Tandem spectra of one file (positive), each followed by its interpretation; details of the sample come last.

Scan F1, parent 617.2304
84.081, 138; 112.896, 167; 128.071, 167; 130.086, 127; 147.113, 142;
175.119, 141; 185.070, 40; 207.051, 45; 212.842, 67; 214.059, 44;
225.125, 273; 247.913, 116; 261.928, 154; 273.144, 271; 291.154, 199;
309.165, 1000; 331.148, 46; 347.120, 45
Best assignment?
Fragments with one fitting formula: 147.113 C6H15N2O2+, 130.086 C6H12NO2+, 128.071 C6H10NO2+, 84.081 C5H10N+. It comes off at 0.2 min.

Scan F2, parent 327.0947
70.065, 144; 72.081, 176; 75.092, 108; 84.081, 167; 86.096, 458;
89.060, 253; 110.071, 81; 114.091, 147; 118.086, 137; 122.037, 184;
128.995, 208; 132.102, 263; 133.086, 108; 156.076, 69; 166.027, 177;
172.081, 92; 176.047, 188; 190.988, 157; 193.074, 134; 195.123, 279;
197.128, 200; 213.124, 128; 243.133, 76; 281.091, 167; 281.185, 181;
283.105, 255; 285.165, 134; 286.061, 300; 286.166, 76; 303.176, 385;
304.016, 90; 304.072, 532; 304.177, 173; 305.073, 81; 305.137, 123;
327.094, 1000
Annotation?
Neutral losses: CO2 to 283.105. Fragments with one fitting formula: 156.076 C6H10N3O2+, 118.086 C5H12NO2+, 114.091 C6H12NO+, 89.060 C4H9O2+, 86.096 C5H12N+, 84.081 C5H10N+, 75.092 C3H11N2+, 72.081 C4H10N+, 70.065 C4H8N+. Commonly read as 89.060 (polyethylene glycol unit), 86.096 (leucine or isoleucine immonium), 84.081 (lysine or pipecolate immonium), though other structures fit. It comes off at 0.3 min.

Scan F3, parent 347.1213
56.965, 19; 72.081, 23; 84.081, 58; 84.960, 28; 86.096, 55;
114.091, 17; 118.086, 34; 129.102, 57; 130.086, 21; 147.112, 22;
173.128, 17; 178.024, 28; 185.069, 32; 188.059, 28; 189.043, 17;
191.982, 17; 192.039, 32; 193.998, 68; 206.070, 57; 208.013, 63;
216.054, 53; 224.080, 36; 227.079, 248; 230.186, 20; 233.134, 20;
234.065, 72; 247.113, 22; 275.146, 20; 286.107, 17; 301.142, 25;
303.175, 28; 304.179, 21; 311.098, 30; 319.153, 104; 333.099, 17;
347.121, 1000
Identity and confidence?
[M+K]+ of C12H24N2O7, probably fructosyl-lysine, NC(CCCCNCC(=O)C(O)C(O)C(O)CO)C(=O)O. Likely class: Carboxylic acids and derivatives. This ion alone may not settle the call. Estimated probability 0.71. It comes off at 0.3 min.
Assigned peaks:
m/z 347.121 C12H24KN2O7+ (precursor)
m/z 234.065 C11H15KO3+•
m/z 227.079 C8H16KN2O3+
m/z 216.054 C11H13KO2+•
m/z 189.043 C8H10KN2O+
m/z 188.059 C10H13KO+•
m/z 185.069 C6H14KN2O2+
m/z 173.128 C8H17N2O2+
m/z 147.112 C6H15N2O2+
m/z 130.086 C6H12NO2+
m/z 129.102 C6H13N2O+
m/z 118.086 C5H12NO2+
m/z 114.091 C6H12NO+
m/z 86.096 C5H12N+
m/z 84.081 C5H10N+
m/z 72.081 C4H10N+

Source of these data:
Source: Homo sapiens
Mass spectrometer: Q Exactive
Study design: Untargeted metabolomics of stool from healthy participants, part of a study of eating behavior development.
Clinical group: healthy
Material: stool
Method: C18 RP-UHPLC, Q Exactive, positive mode
Extract: ethanol-water (9:1)
Project: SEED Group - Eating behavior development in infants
